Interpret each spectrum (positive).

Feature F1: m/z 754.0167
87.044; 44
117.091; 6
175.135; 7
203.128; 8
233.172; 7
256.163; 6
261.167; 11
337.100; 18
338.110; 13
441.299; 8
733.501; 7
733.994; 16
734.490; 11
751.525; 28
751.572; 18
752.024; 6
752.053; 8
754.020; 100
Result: Low-mass fragments fit 87.044 C4H7O2+. RT = 8.7 min

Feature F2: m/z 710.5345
121.100; 2
158.080; 5
185.132; 3
215.177; 3
229.159; 3
292.193; 3
321.256; 6 C24H33+
322.257; 3
339.270; 12
365.133; 28
366.142; 6
414.300; 100 C26H40NO3+
415.306; 31
416.303; 4
432.307; 4
692.525; 5 C44H70NO5+
707.509; 4
708.503; 3
Result: Best ion formula, uncertain: C44H72NO6+. (p = 0.53). RT = 8.8 min.
Candidates for C44H71NO6 [M+H]+, with the chance of each: CCC=CCC=CCC=CCCCCCCCC(=O)OC1CCC2(C)C(CCC3C2CC(O)C2(C)C(C(C)CCC(=O)NCC(=O)O)CCC32)C1 (0.29); none of these (0.71)

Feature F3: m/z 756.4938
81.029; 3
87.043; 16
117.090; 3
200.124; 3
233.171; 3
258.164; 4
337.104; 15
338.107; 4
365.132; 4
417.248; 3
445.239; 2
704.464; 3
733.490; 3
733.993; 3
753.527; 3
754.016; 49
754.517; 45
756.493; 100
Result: Best ion formula, uncertain: C40H70NO12+. This scan alone may not settle the call. RT = 8.7 min

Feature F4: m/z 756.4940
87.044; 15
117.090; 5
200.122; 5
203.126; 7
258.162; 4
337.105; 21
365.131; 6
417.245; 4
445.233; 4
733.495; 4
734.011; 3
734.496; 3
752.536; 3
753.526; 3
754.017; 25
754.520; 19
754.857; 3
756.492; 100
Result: Best ion formula, uncertain: C40H70NO12+. This scan alone may not settle the call. RT = 8.7 min

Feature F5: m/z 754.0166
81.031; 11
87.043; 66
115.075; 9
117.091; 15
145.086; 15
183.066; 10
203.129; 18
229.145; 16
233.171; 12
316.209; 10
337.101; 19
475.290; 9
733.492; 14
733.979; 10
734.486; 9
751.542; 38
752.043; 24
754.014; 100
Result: Low-mass fragments fit 117.091 C6H13O2+, 87.043 C4H7O2+. RT = 8.7 min

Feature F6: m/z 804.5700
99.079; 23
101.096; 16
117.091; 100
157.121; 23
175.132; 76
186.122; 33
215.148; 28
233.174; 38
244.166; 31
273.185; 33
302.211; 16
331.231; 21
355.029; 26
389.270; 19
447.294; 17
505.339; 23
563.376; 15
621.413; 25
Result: No confident match or formula. RT = 8.7 min

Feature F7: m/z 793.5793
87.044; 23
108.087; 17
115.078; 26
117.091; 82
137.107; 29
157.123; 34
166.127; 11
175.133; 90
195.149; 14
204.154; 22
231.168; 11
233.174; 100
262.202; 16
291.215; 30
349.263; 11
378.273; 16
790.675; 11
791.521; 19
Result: Low-mass fragments fit 157.123 C9H17O2+, 137.107 C8H13N2+, 87.044 C4H7O2+. RT = 8.8 min

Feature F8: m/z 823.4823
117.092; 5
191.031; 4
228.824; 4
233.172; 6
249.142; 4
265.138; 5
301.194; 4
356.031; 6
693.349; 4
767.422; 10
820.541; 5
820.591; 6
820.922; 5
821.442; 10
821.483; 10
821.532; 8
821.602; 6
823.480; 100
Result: Best ion formula, uncertain: C42H72NaO14+. This scan alone may not settle the call. RT = 8.7 min

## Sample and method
Species: Homo sapiens
Mass spectrometer: maXis
Study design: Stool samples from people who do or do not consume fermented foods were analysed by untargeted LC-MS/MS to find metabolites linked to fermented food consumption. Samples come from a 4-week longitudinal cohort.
Sample metadata: material: feces
Data set: Danone fermentation study
Keywords: fecal, fermentation, fermented foods
MassIVE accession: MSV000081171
